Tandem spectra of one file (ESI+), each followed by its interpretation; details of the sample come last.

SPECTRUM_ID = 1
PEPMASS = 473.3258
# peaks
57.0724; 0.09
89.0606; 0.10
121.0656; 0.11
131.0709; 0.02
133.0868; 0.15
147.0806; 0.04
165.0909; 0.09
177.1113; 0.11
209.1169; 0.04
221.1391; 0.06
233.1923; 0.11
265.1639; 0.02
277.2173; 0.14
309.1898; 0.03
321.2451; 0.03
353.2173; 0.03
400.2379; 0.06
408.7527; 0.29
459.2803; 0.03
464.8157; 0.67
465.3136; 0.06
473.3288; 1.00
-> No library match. Formula: undetermined. Fragments with one fitting formula: 133.0868 C6H13O3+, 121.0656 C8H9O+, 89.0606 C4H9O2+. Observed at 51 s.

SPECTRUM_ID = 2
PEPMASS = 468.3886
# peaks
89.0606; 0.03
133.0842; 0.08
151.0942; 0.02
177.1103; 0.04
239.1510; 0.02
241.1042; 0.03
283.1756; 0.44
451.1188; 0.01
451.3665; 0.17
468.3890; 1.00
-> Ion C24H54NO7+, likely [M+NH4]+ of C24H50O7; structure open. Class: Organooxygen compounds. This scan alone may not settle the call. (p = 0.90). Observed at 105 s.
Peak formulas, by exact mass: 283.1756: C12H27O7+; 468.3890: C24H54NO7+ precursor
Structure candidates for C24H50O7 [M+NH4]+, most likely first: Hexaethylene glycol monododecyl ether, CCCCCCCCCCCCOCCOCCOCCOCCOCCOCCO 0.28; CCCCCCCCCCC(C)OCCOCCOCCOCCOCCOCCO (in silico) 0.06; other 0.66

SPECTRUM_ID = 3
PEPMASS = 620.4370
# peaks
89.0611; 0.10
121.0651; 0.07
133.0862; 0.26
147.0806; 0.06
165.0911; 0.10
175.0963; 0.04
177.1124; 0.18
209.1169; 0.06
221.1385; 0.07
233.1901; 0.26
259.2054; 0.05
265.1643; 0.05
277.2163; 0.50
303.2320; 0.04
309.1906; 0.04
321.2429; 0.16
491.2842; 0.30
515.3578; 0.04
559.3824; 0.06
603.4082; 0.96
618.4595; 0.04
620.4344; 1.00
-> [M+NH4]+ of C32H58O10; best candidate, uncertain: Igepal CA, CC(C)(C)CC(C)(C)c1ccc(OCCOCCOCCOCCOCCOCCOCCOCCOCCO)cc1. (p = 0.56). Observed at 54 s.
Peak formulas, by exact mass: 121.0651: C8H9O+; 133.0862: C6H13O3+; 147.0806: C10H11O+; 165.0911: C10H13O2+; 175.0963: C8H15O4+; 177.1124: C8H17O4+; 209.1169: C12H17O3+; 221.1385: C10H21O5+; 233.1901: C16H25O+; 259.2054: C18H27O+; 265.1643: C12H25O6+; 277.2163: C18H29O2+; 321.2429: C20H33O3+; 491.2842: C24H43O10+; 515.3578: C28H51O8+; 559.3824: C30H55O9+ (C2H7NO lost); 603.4082: C32H59O10+ (NH3 lost); 620.4344: C32H62NO10+ precursor
Structure candidates for C32H58O10 [M+NH4]+, most likely first: Igepal CA, CC(C)(C)CC(C)(C)c1ccc(OCCOCCOCCOCCOCCOCCOCCOCCOCCO)cc1 0.56; CCCCCCCCc1ccc(OCCOCCOCCOCCOCCOCCOCCOCCOCCO)cc1 0.13; other 0.31

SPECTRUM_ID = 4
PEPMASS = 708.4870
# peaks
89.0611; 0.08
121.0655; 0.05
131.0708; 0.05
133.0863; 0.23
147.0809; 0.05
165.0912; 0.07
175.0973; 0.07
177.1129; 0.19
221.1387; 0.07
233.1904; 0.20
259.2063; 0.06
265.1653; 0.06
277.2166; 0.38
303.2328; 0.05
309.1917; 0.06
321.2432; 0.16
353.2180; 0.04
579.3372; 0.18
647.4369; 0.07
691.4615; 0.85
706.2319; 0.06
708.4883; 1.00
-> [M+NH4]+ of C36H66O12; best candidate, uncertain: Octoxynol-11, CC(C)(C)CC(C)(C)c1ccc(OCCOCCOCCOCCOCCOCCOCCOCCOCCOCCOCCO)cc1. Class: Benzene and substituted derivatives. (p = 0.56). Observed at 52 s.
Peak formulas, by exact mass: 121.0655: C8H9O+; 131.0708: C6H11O3+; 133.0863: C6H13O3+; 147.0809: C10H11O+; 165.0912: C10H13O2+; 175.0973: C8H15O4+; 177.1129: C8H17O4+; 221.1387: C10H21O5+; 233.1904: C16H25O+; 259.2063: C18H27O+; 265.1653: C12H25O6+; 277.2166: C18H29O2+; 303.2328: C20H31O2+; 309.1917: C14H29O7+; 321.2432: C20H33O3+; 353.2180: C16H33O8+; 579.3372: C28H51O12+; 647.4369: C34H63O11+ (C2H7NO lost); 691.4615: C36H67O12+ (NH3 lost); 708.4883: C36H70NO12+ precursor
Structure candidates for C36H66O12 [M+NH4]+, most likely first: Octoxynol-11, CC(C)(C)CC(C)(C)c1ccc(OCCOCCOCCOCCOCCOCCOCCOCCOCCOCCOCCO)cc1 0.56; CCCCCCCCc1ccc(OCCOCCOCCOCCOCCOCCOCCOCCOCCOCCOCCO)cc1 0.08; other 0.36

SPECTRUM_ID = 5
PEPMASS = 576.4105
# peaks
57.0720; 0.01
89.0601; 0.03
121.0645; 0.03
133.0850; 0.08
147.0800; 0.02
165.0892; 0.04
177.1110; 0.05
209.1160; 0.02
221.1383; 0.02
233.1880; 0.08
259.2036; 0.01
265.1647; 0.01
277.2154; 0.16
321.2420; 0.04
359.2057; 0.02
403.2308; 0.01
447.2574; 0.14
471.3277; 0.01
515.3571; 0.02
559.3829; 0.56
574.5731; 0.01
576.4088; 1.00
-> Likely Anapoe-X-114, CC(C)(C)CC(C)(C)c1ccc(OCCOCCOCCOCCOCCOCCOCCOCCO)cc1 (C30H54O9, [M+NH4]+). Class: Benzene and substituted derivatives. (p = 0.73). Observed at 78 s.
Peak formulas, by exact mass: 89.0601: C4H9O2+ from *CCOCCO; 121.0645: C8H9O+; 277.2154: C18H29O2+ from *CCOCCOc1ccc(C(C)(C)CC(C)(C)C)cc1; 447.2574: C22H39O9+ from *c1ccc(OCCOCCOCCOCCOCCOCCOCCOCCO)cc1; 559.3829: C30H55O9+ (NH3 lost); 576.4088: C30H58NO9+ precursor
Structure candidates for C30H54O9 [M+NH4]+, most likely first: Anapoe-X-114, CC(C)(C)CC(C)(C)c1ccc(OCCOCCOCCOCCOCCOCCOCCOCCO)cc1 0.73; CCCCCCCCc1ccc(OCCOCCOCCOCCOCCOCCOCCOCCO)cc1 0.04; other 0.23

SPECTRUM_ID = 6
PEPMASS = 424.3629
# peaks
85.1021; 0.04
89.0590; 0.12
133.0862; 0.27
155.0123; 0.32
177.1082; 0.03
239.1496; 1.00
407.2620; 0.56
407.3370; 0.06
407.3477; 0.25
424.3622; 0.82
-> Likely Laureth-5, CCCCCCCCCCCCOCCOCCOCCOCCOCCO or a close isomer (C22H46O6, [M+NH4]+). Class: Organooxygen compounds. (p = 0.73). Observed at 92 s.
Peak formulas, by exact mass: 239.1496: C10H23O6+; 407.3370: C22H47O6+ (NH3 lost); 424.3622: C22H50NO6+ precursor
Structure candidates for C22H46O6 [M+NH4]+, most likely first: Laureth-5, CCCCCCCCCCCCOCCOCCOCCOCCOCCO 0.73; CCCCCCCC(C)CCCOCCOCCOCCOCCOCCO 0.04; CCCCCCCCCC(C)COCCOCCOCCOCCOCCO 0.04; CCCCCCCCC(C)CCOCCOCCOCCOCCOCCO 0.03; other 0.16

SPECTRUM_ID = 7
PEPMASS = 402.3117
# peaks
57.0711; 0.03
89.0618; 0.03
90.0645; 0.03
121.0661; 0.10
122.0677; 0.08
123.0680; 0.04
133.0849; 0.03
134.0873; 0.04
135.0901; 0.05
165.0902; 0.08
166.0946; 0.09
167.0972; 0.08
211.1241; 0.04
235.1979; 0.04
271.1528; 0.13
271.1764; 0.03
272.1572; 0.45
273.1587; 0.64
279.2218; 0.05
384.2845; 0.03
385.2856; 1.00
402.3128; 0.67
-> Tentative composition C22H42NO5+. The selected precursor is its M+2 isotope peak. Observed at 79 s.

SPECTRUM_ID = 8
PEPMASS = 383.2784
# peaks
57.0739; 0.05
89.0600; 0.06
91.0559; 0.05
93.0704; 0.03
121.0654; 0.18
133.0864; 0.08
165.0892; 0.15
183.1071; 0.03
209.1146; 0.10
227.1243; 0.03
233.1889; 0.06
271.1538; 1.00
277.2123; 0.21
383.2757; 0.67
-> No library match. Ranked ion formulas (unconfirmed): C22H39O5+ (score 0.68, explains 54%). Top candidate: [M+H]+ of C22H38O5. Assuming C22H39O5+: peaks explained: 271.1538 C14H23O5+, 233.1889 C16H25O+, 121.0654 C8H9O+. Observed at 66 s.

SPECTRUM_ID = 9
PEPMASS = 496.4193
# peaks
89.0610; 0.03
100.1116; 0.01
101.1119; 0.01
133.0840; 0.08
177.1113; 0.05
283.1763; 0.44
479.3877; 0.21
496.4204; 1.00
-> Ion C26H58NO7+, likely [M+NH4]+ of C26H54O7; structure open. This scan alone may not settle the call. (p = 0.73). Observed at 151 s.
Peak formulas, by exact mass: 283.1763: C12H27O7+; 496.4204: C26H58NO7+ precursor
Structure candidates for C26H54O7 [M+NH4]+, most likely first: 3,6,9,12,15,18-Hexaoxadotriacontan-1-ol, CCCCCCCCCCCCCCOCCOCCOCCOCCOCCOCCO 0.37; other 0.63

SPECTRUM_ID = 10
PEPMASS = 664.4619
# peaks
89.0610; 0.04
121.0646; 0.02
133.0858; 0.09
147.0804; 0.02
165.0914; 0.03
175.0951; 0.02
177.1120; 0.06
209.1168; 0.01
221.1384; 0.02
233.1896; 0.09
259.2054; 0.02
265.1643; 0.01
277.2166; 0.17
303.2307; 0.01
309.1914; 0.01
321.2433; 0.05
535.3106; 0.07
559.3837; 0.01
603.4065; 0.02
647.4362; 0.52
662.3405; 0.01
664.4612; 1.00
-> [M+NH4]+ of C34H62O11; best candidate, uncertain: Oxtoxynol-10, CC(C)(C)CC(C)(C)c1ccc(OCCOCCOCCOCCOCCOCCOCCOCCOCCOCCO)cc1. Class: Benzene and substituted derivatives. (p = 0.59). Observed at 49 s.
Peak formulas, by exact mass: 133.0858: C6H13O3+; 165.0914: C10H13O2+; 177.1120: C8H17O4+; 221.1384: C10H21O5+; 233.1896: C16H25O+; 277.2166: C18H29O2+; 321.2433: C20H33O3+; 535.3106: C26H47O11+; 647.4362: C34H63O11+ (NH3 lost); 664.4612: C34H66NO11+ precursor
Structure candidates for C34H62O11 [M+NH4]+, most likely first: Oxtoxynol-10, CC(C)(C)CC(C)(C)c1ccc(OCCOCCOCCOCCOCCOCCOCCOCCOCCOCCO)cc1 0.59; CCCCCCCCc1ccc(OCCOCCOCCOCCOCCOCCOCCOCCOCCOCCO)cc1 0.06; CCCCCC(C)(C)c1ccc(OCCOCCOCCOCCOCCOCCOCCOCCOCCOCCO)cc1 0.04; CC(C)(C)c1ccc(OCCOCCOCCOCCOCCOCCOCCOCCOCCOCCO)c(C(C)(C)C)c1 0.03; other 0.28

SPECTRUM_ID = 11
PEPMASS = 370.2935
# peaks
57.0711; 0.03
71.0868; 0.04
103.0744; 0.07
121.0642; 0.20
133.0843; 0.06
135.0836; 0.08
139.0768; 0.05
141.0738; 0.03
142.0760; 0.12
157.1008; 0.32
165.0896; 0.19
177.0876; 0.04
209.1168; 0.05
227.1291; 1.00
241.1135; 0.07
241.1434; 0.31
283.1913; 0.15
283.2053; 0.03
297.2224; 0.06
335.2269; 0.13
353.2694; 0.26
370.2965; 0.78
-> Ion C21H40NO4+, likely [M+NH4]+ of C21H36O4; structure open. This scan alone may not settle the call. (p = 0.91). Observed at 92 s.
Peak formulas, by exact mass: 121.0642: C8H9O+; 157.1008: C12H13+; 227.1291: C12H19O4+; 241.1434: C13H21O4+; 283.1913: C16H27O4+ (C5H13N lost); 353.2694: C21H37O4+ (NH3 lost); 370.2965: C21H40NO4+ precursor
Structure candidates for C21H36O4 [M+NH4]+, most likely first: CCCCCCC(C)(C)c1ccc(OCCOCCOCCO)cc1 0.34; other 0.66

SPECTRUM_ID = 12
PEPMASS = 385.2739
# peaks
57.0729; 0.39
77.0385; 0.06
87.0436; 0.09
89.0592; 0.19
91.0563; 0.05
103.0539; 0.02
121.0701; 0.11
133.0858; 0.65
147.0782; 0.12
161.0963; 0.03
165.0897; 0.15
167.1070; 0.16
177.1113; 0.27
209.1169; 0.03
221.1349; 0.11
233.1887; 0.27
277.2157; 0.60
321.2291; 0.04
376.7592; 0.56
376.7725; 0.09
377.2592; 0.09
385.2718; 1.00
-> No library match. Formula: undetermined. Fragments with one fitting formula: 89.0592 C4H9O2+, 87.0436 C4H7O2+, 77.0385 C6H5+. Observed at 64 s.

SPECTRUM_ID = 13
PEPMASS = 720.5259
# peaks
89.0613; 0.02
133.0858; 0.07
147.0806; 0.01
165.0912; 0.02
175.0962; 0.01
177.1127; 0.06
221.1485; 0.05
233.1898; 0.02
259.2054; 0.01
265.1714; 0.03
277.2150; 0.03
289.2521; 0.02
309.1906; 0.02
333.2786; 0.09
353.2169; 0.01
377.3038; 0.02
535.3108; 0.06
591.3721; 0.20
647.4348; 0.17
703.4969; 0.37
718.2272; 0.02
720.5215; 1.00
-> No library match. Ranked ion formulas (unconfirmed): C38H74NO11+ (score 0.38, explains 85%). Observed at 126 s.

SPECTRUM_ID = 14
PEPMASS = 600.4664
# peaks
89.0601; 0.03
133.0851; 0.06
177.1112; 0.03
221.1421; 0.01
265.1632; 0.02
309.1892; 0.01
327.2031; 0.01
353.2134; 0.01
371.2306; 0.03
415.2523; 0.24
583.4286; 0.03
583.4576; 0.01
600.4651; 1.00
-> Tentatively Polidocanol, CCCCCCCCCCCCOCCOCCOCCOCCOCCOCCOCCOCCOCCO or a related isomer (C30H62O10, [M+NH4]+). Class: Organooxygen compounds. (p = 0.70). Observed at 96 s.
Peak formulas, by exact mass: 89.0601: C4H9O2+; 133.0851: C6H13O3+; 327.2031: C14H31O8+; 415.2523: C18H39O10+; 600.4651: C30H66NO10+ precursor
Structure candidates for C30H62O10 [M+NH4]+, most likely first: Polidocanol, CCCCCCCCCCCCOCCOCCOCCOCCOCCOCCOCCOCCOCCO 0.70; other 0.30

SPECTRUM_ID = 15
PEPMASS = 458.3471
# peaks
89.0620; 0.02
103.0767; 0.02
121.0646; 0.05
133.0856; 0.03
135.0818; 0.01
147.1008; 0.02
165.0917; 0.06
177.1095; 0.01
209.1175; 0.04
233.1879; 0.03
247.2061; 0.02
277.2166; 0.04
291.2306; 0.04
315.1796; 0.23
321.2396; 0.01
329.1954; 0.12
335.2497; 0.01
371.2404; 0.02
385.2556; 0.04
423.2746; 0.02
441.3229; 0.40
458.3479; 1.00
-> [M+NH4]+ of C25H44O6; best candidate, uncertain: COCCOCCOCCOCCOCCOc1ccc(C(C)(C)CC(C)(C)C)cc1. Class: Benzene and substituted derivatives. (p = 0.56). Observed at 84 s.
Peak formulas, by exact mass: 121.0646: C8H9O+; 147.1008: C7H15O3+; 165.0917: C10H13O2+; 209.1175: C12H17O3+; 247.2061: C17H27O+; 315.1796: C16H27O6+; 329.1954: C17H29O6+; 441.3229: C25H45O6+ (NH3 lost); 458.3479: C25H48NO6+ precursor
Structure candidates for C25H44O6 [M+NH4]+, most likely first: COCCOCCOCCOCCOCCOc1ccc(C(C)(C)CC(C)(C)C)cc1 0.56; CCCCCCC(C)(C)c1ccc(OCCOCCOCCOCCOCCO)cc1 0.04; CCC(C)(C)CC(C)(C)c1ccc(OCCOCCOCCOCCOCCO)cc1 (in silico) 0.03; other 0.37

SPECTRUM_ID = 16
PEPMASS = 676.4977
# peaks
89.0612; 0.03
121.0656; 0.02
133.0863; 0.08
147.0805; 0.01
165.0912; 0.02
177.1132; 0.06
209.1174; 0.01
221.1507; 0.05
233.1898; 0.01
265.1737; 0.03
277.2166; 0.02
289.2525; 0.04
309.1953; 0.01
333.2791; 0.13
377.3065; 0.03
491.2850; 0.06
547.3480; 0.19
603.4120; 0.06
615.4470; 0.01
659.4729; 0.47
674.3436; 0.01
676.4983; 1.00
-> Ion C36H70NO10+, likely [M+NH4]+ of C36H66O10; structure open. Class: Benzene and substituted derivatives. (p = 0.89). Observed at 118 s.
Peak formulas, by exact mass: 165.0912: C10H13O2+; 289.2525: C20H33O+; 333.2791: C22H37O2+; 491.2850: C24H43O10+; 547.3480: C28H51O10+; 603.4120: C32H59O10+ (C4H11N lost); 659.4729: C36H67O10+ (NH3 lost); 676.4983: C36H70NO10+ precursor

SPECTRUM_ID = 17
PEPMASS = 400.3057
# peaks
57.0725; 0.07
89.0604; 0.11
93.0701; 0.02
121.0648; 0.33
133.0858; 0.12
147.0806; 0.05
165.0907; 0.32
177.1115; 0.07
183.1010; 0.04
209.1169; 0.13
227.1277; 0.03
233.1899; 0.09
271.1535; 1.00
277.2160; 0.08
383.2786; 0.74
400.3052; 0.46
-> Tentatively Triton X-45(n=4), CC(C)(C)CC(C)(C)c1ccc(OCCOCCOCCOCCO)cc1 or a related isomer (C22H38O5, [M+NH4]+). Class: Benzene and substituted derivatives. (p = 0.52). Observed at 77 s.
Peak formulas, by exact mass: 121.0648: C8H9O+; 147.0806: C10H11O+; 165.0907: C10H13O2+; 183.1010: C10H15O3+; 209.1169: C12H17O3+; 271.1535: C14H23O5+; 383.2786: C22H39O5+ (NH3 lost); 400.3052: C22H42NO5+ precursor
Structure candidates for C22H38O5 [M+NH4]+, most likely first: Triton X-45(n=4), CC(C)(C)CC(C)(C)c1ccc(OCCOCCOCCOCCO)cc1 0.40; CCCCCC(C)(C)c1ccc(OCCOCCOCCOCCO)cc1 0.03; other 0.57

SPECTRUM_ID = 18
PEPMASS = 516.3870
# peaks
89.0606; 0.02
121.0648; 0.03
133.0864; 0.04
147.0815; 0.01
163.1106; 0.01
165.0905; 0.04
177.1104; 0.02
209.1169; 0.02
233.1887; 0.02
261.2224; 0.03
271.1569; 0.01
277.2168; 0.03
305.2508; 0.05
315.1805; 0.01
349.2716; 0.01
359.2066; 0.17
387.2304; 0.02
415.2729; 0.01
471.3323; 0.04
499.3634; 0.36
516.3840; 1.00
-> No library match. Formula: undetermined. Precursor loses NH3 to 499.3634, C2H7N to 471.3323. Fragments with one fitting formula: 133.0864 C6H13O3+, 89.0606 C4H9O2+. Observed at 93 s.

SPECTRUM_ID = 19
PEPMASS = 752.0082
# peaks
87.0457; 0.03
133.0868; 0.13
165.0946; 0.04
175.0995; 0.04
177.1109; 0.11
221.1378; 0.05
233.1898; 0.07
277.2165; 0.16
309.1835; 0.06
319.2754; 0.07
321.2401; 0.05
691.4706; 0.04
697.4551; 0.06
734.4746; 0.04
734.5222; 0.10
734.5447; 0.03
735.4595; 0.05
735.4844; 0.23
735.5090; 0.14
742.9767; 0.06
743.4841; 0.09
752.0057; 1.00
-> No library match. Formula: undetermined. Fragments with one fitting formula: 133.0868 C6H13O3+. Observed at 113 s.

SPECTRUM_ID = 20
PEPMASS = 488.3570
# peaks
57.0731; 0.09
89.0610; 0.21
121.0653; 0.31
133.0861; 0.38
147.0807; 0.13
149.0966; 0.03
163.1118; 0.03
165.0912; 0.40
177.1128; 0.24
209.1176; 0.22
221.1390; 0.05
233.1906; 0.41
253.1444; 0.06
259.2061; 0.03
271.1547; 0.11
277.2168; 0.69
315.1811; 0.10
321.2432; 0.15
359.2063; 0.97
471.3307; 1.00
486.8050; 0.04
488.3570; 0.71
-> Tentatively CC(C)(C)CC(C)(C)c1ccc(OCCOCCOCCOCCOCCOCCO)cc1 or a related isomer (C26H46O7, [M+NH4]+). Class: Benzene and substituted derivatives. (p = 0.53). Observed at 72 s.
Peak formulas, by exact mass: 121.0653: C8H9O+; 147.0807: C10H11O+; 165.0912: C10H13O2+; 209.1176: C12H17O3+; 233.1906: C16H25O+; 253.1444: C14H21O4+; 271.1547: C14H23O5+; 315.1811: C16H27O6+; 359.2063: C18H31O7+; 471.3307: C26H47O7+ (NH3 lost); 488.3570: C26H50NO7+ precursor
Structure candidates for C26H46O7 [M+NH4]+, most likely first: CC(C)(C)CC(C)(C)c1ccc(OCCOCCOCCOCCOCCOCCO)cc1 0.45; other 0.55

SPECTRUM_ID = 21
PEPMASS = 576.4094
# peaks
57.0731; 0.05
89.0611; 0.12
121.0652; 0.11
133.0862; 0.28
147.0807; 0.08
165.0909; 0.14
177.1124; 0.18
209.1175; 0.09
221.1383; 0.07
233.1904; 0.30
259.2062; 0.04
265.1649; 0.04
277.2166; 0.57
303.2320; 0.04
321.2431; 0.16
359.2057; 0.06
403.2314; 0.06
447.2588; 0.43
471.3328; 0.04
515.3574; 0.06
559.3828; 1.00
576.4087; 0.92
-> Likely Anapoe-X-114, CC(C)(C)CC(C)(C)c1ccc(OCCOCCOCCOCCOCCOCCOCCOCCO)cc1 (C30H54O9, [M+NH4]+). (p = 0.72). Observed at 57 s.
Peak formulas, by exact mass: 121.0652: C8H9O+; 133.0862: C6H13O3+ from *CCOCCOCCO; 147.0807: C10H11O+; 165.0909: C10H13O2+; 177.1124: C8H17O4+ from *CCOCCOCCOCCO; 209.1175: C12H17O3+; 221.1383: C10H21O5+ from *CCOCCOCCOCCOCCO; 233.1904: C16H25O+ from *CCOc1ccc(C(C)(C)CC(C)(C)C)cc1; 259.2062: C18H27O+; 265.1649: C12H25O6+ from *CCOCCOCCOCCOCCOCCO; 277.2166: C18H29O2+ from *CCOCCOc1ccc(C(C)(C)CC(C)(C)C)cc1; 359.2057: C18H31O7+; 403.2314: C20H35O8+; 447.2588: C22H39O9+ from *c1ccc(OCCOCCOCCOCCOCCOCCOCCOCCO)cc1; 471.3328: C26H47O7+ from *OCCOCCOCCOCCOCCOCCOc1ccc(C(C)(C)CC(C)(C)C)cc1; 515.3574: C28H51O8+ from *OCCOCCOCCOCCOCCOCCOCCOc1ccc(C(C)(C)CC(C)(C)C)cc1; 559.3828: C30H55O9+ (NH3 lost); 576.4087: C30H58NO9+ precursor
Structure candidates for C30H54O9 [M+NH4]+, most likely first: Anapoe-X-114, CC(C)(C)CC(C)(C)c1ccc(OCCOCCOCCOCCOCCOCCOCCOCCO)cc1 0.72; CCCCCCCCc1ccc(OCCOCCOCCOCCOCCOCCOCCOCCO)cc1 0.04; other 0.24

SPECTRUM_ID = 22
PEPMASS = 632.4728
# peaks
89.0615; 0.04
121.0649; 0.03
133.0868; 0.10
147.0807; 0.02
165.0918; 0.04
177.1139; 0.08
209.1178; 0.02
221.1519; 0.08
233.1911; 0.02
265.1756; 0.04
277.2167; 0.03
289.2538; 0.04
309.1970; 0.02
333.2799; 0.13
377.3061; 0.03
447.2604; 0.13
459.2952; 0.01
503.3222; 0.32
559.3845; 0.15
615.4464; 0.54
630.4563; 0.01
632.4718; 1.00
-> Tentative composition C34H66NO9+. Class: Benzene and substituted derivatives. (p = 0.69). Observed at 123 s.
Peak formulas, by exact mass: 121.0649: C8H9O+; 165.0918: C10H13O2+; 209.1178: C12H17O3+; 277.2167: C18H29O2+; 289.2538: C20H33O+; 333.2799: C22H37O2+; 447.2604: C22H39O9+; 503.3222: C26H47O9+; 559.3845: C30H55O9+ (C4H11N lost); 615.4464: C34H63O9+ (NH3 lost); 632.4718: C34H66NO9+ precursor
Structure candidates for C34H62O9 [M+NH4]+, most likely first: CC(C)(C)CC(C)(C)c1ccc(OCCOCCOCCOCCOCCOCCOCCOCCO)c(C(C)(C)C)c1 (in silico) 0.10; CC(C)(C)c1ccc(OCCOCCOCCOCCOCCOCCOCCOCCO)c(C(C)(C)C)c1C(C)(C)C 0.07; CC(C)(C)c1cc(C(C)(C)C)c(OCCOCCOCCOCCOCCOCCOCCOCCO)c(C(C)(C)C)c1 (in silico) 0.03; other 0.80

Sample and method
Organism or sample type: Rattus norvegicus
Material: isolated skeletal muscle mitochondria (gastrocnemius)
Strain: low capacity runner (LCR)
Method: positive mode
Treatment: rest (no exercise)
Data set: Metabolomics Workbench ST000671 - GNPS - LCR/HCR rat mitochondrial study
